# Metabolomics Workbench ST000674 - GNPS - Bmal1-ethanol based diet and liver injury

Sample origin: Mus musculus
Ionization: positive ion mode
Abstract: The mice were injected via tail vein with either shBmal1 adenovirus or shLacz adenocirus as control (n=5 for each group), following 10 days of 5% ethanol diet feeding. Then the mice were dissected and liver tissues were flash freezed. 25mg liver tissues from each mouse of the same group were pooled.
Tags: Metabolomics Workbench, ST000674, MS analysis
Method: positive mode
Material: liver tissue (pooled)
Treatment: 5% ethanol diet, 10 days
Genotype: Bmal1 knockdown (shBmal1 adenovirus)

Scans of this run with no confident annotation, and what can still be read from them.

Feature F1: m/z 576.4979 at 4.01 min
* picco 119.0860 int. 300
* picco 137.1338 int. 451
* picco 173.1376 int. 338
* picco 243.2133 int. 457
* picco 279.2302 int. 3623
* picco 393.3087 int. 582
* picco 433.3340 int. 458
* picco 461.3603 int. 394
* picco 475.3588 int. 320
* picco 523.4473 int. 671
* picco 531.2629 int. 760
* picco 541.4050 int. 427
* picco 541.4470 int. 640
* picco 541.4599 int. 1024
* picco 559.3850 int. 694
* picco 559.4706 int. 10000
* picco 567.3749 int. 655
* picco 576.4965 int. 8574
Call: Ion C36H66NO4+, likely [M+NH4]+ of C36H62O4; structure open. This scan alone may not settle the call.
Annotated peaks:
576.4965 = C36H66NO4+ precursor
559.4706 = C36H63O4+
541.4599 = C36H61O3+

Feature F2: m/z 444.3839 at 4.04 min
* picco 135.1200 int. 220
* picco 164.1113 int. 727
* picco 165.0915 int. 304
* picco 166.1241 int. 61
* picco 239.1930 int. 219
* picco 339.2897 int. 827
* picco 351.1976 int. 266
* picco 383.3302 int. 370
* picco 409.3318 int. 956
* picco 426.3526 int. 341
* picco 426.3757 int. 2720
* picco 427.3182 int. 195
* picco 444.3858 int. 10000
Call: Best ion formula, uncertain: C29H50NO2+. This scan alone may not settle the call.

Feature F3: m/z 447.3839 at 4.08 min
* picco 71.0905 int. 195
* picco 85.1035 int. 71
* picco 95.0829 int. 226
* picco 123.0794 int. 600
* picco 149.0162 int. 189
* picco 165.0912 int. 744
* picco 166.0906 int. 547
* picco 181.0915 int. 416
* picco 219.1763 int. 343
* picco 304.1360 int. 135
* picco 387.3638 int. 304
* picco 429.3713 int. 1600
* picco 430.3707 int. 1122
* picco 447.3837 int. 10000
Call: Ion C29H51O3+, likely [M+H]+ of C29H50O3; structure open.

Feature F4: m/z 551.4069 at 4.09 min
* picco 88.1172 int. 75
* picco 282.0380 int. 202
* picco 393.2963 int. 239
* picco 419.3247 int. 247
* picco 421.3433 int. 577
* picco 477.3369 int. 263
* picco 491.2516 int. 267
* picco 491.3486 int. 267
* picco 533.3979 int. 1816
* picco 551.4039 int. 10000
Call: Precursor loses H2O to 533.3979. Ranked ion formulas (unconfirmed): C34H56NaO4+ (score 0.26, explains 68%).

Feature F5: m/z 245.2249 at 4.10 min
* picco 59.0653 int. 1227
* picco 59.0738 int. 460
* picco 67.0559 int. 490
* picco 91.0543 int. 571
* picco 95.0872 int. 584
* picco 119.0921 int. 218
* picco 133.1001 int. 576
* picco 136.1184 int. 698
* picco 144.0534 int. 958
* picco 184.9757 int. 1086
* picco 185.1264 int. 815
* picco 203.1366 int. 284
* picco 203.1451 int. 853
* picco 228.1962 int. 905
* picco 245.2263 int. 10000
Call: Ion formula C18H29+; adduct and structure open. Possibly formed in the source.

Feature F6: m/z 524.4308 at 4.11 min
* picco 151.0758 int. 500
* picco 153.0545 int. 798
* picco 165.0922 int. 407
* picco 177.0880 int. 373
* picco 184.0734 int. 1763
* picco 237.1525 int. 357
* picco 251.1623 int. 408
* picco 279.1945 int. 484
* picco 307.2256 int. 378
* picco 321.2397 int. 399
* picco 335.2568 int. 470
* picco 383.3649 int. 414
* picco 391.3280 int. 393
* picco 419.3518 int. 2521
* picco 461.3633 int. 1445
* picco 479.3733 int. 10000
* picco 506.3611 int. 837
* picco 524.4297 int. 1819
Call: Precursor loses C2H7N to 479.3733. Ranked ion formulas (unconfirmed): C31H58NO5+ (score 0.76, explains 68%). Assuming C31H58NO5+: fragments: 479.3733 C29H51O5+, 461.3633 C29H49O4+, 419.3518 C27H47O3+, 335.2568 C21H35O3+, 279.1945 C17H27O3+, 153.0545 C8H9O3+, 151.0758 C9H11O2+.

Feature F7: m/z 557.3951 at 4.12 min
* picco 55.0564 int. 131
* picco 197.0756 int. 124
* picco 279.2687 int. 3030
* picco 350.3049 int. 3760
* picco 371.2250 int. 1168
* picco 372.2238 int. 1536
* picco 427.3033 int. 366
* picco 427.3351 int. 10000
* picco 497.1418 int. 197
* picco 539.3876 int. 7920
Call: Best ion formula, uncertain: C30H57N2O5S+.
Annotated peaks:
539.3876 = C30H55N2O4S+
427.3351 = C24H47N2O2S+
371.2250 = C20H35O4S+
350.3049 = C22H40NO2+
279.2687 = C19H35O+

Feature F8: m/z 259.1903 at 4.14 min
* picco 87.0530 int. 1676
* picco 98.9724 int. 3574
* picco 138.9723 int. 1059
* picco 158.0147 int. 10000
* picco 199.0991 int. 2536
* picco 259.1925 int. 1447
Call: Best ion formula, uncertain: C14H27O4+.

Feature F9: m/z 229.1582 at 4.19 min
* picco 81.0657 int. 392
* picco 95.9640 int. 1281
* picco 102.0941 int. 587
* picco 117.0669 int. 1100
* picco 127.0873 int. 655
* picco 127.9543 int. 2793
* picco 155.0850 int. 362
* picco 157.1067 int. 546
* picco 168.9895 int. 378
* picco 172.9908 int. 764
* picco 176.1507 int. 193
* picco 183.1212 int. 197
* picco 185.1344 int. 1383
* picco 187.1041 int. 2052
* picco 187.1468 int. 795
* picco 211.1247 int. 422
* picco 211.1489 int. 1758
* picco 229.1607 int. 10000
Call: Precursor loses H2O to 211.1489, C2H2O to 187.1468. By mass alone: 155.0850 C12H11+.

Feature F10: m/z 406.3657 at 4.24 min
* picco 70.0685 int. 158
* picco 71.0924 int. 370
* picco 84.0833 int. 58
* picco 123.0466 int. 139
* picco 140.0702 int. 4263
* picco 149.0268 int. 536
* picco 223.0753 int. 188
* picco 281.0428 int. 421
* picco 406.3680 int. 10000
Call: Ranked ion formulas (unconfirmed): C26H48NO2+ (score 0.36, explains 59%).

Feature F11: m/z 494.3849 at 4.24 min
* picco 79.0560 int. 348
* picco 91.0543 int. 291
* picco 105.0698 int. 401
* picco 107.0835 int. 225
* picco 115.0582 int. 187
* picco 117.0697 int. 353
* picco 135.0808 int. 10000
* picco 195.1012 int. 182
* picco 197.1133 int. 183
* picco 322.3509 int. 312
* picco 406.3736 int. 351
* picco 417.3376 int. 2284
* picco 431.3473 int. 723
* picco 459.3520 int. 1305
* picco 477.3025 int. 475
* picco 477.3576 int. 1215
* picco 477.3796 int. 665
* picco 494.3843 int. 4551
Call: Precursor loses NH3 to 477.3576. By mass alone: 135.0808 C9H11O+.

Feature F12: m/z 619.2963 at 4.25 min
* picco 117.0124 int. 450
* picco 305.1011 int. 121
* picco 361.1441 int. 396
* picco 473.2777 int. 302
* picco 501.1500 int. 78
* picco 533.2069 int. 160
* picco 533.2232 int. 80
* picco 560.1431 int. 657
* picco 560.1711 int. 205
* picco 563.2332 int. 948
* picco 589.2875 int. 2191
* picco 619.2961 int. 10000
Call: Precursor loses CH2O to 589.2875, C4H8 to 563.2332.

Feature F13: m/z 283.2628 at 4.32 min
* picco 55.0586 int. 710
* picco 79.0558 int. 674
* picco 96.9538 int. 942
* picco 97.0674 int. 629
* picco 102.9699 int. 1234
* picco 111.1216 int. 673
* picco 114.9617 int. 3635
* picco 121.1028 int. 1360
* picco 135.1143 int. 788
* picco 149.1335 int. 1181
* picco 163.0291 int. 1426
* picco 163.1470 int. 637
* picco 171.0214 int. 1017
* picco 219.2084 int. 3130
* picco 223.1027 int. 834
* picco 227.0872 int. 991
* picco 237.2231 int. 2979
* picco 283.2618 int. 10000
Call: Best ion formula, uncertain: C18H35O2+.

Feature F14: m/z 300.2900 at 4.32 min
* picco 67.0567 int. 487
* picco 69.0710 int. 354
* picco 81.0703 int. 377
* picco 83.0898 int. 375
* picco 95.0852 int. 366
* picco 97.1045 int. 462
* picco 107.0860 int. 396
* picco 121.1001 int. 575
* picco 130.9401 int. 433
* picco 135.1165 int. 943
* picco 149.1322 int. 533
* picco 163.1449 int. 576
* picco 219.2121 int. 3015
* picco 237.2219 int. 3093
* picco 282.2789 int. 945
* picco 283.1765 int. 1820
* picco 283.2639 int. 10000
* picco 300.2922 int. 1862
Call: Best ion formula, uncertain: C18H38NO2+. This ion alone may not settle the call.
Annotated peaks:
300.2922 = C18H38NO2+ precursor
283.2639 = C18H35O2+
282.2789 = C18H36NO+
237.2219 = C16H29O+
149.1322 = C11H17+
135.1165 = C10H15+

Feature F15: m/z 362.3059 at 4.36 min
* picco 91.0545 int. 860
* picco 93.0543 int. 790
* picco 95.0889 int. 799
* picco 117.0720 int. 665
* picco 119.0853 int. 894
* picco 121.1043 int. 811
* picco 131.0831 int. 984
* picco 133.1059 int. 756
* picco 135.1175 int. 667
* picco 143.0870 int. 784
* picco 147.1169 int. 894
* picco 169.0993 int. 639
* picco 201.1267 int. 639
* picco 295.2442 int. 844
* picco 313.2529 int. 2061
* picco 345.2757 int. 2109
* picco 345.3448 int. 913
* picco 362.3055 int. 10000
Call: Ion formula C23H40NO2+; adduct and structure open.

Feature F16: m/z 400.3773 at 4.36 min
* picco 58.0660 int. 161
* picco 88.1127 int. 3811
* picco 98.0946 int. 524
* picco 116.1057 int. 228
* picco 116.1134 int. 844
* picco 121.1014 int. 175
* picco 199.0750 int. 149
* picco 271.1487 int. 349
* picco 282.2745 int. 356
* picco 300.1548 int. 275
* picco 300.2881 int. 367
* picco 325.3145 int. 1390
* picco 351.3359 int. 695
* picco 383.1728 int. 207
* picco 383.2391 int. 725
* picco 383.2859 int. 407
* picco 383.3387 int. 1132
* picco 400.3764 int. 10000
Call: Ion formula C24H50NO3+; adduct and structure open. This scan alone may not settle the call.

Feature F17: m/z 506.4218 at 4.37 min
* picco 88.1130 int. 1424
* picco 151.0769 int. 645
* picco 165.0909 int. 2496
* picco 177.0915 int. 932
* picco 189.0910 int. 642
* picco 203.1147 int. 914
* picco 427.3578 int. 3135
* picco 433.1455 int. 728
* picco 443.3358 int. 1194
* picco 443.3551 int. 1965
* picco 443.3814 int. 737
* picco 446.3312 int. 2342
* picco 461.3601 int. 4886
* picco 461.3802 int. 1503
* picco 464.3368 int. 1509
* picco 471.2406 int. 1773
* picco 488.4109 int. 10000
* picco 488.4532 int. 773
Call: Precursor loses H2O to 488.4109. Ranked ion formulas (unconfirmed): C31H56NO4+ (score 0.88, explains 53%). Top candidate: [M+H]+ of C31H55NO4. Assuming C31H56NO4+: main product ions: 488.4109 C31H54NO3+, 461.3601 C29H49O4+, 427.3578 C29H47O2+, 189.0910 C12H13O2+, 177.0915 C11H13O2+, 165.0909 C10H13O2+, 88.1130 C5H14N+.

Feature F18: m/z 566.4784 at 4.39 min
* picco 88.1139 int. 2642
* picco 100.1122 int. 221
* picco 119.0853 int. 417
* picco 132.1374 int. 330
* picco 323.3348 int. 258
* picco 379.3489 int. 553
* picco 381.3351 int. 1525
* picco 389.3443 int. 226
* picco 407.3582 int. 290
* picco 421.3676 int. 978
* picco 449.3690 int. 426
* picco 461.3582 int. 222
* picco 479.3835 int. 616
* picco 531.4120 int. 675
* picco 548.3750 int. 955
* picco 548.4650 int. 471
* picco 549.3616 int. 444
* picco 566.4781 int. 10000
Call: Best ion formula, uncertain: C34H64NO5+.

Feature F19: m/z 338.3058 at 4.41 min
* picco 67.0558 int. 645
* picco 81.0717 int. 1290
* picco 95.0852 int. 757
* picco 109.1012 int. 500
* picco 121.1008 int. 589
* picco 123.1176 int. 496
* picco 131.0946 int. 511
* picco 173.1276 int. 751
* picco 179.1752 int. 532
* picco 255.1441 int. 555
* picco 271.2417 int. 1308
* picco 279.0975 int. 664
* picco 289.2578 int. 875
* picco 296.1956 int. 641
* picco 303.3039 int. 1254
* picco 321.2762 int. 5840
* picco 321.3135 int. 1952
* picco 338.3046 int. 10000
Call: Ion formula C21H40NO2+; adduct and structure open.

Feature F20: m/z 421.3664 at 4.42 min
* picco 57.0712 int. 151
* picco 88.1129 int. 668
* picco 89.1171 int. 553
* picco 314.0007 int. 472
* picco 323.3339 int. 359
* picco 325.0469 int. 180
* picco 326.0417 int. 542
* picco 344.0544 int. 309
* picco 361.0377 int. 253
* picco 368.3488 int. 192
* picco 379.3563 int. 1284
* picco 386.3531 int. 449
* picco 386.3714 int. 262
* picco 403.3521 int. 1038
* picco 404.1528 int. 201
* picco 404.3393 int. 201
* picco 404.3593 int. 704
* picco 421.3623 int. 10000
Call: Precursor loses NH3 to 404.3393, C2H2O to 379.3563. By mass alone: 88.1129 C5H14N+.

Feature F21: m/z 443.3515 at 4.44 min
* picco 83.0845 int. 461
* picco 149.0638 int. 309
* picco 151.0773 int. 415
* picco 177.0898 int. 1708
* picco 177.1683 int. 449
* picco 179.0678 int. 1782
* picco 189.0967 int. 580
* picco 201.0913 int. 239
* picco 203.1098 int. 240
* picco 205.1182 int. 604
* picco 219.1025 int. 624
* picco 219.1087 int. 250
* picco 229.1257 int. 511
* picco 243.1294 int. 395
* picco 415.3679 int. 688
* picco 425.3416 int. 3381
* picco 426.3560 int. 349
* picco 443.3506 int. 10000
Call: Best ion formula, uncertain: C29H47O3+.

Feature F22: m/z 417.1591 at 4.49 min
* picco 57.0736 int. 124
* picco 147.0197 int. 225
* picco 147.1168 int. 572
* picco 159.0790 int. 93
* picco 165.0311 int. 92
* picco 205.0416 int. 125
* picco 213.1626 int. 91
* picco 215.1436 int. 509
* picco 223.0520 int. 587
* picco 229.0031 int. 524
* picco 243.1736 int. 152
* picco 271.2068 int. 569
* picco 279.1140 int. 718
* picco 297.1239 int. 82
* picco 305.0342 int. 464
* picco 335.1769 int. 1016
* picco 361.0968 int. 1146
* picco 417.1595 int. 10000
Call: Tentatively CC(C)(C)c1ccc(OP2OCC3(COP(O)OC3)CO2)c(C(C)(C)C)c1 (C19H30O6P2, [M+H]+). This scan alone may not settle the call.
Candidates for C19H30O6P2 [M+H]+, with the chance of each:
CC(C)(C)c1ccc(OP2OCC3(COP(O)OC3)CO2)c(C(C)(C)C)c1: 0.61
other: 0.39
Annotated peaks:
417.1595 = C19H31O6P2+ precursor
361.0968 = C15H23O6P2+
335.1769 = C19H28O3P+
305.0342 = C11H15O6P2+
279.1140 = C15H20O3P+
243.1736 = C17H23O+
229.0031 = C5H11O6P2+
223.0520 = C11H12O3P+
215.1436 = C15H19O+
213.1626 = C16H21+
147.1168 = C11H15+
147.0197 = C5H8O3P+

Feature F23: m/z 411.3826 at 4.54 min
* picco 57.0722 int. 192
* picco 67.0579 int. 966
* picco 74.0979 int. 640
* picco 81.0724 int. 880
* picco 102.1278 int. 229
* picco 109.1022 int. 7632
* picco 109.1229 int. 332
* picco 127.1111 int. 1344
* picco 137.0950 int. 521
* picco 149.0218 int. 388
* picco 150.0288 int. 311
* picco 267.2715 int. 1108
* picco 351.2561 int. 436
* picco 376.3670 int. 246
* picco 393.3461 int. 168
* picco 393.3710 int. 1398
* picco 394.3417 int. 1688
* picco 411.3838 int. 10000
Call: Ion formula C26H51O3+; adduct and structure open. This scan alone may not settle the call.
Annotated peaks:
411.3838 = C26H51O3+ precursor
393.3710 = C26H49O2+
127.1111 = C8H15O+
109.1022 = C8H13+

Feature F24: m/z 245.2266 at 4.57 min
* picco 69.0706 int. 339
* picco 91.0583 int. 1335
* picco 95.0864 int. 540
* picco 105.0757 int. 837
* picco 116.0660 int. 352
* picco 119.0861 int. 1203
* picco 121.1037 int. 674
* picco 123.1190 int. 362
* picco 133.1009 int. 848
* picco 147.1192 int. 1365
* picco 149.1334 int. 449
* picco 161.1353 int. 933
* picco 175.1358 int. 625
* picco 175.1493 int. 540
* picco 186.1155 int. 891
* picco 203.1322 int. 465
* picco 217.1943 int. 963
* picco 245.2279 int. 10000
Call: Best ion formula, uncertain: C18H29+.

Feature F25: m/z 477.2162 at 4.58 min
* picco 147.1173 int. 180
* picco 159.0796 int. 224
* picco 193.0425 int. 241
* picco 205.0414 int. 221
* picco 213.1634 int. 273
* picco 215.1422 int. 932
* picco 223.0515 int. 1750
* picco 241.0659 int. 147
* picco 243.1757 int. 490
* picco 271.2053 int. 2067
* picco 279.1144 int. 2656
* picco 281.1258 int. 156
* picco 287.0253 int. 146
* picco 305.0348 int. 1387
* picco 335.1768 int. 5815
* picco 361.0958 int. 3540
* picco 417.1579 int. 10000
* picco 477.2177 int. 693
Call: Ranked ion formulas (unconfirmed): C31H29N2O3+ (score 0.31, explains 91%).
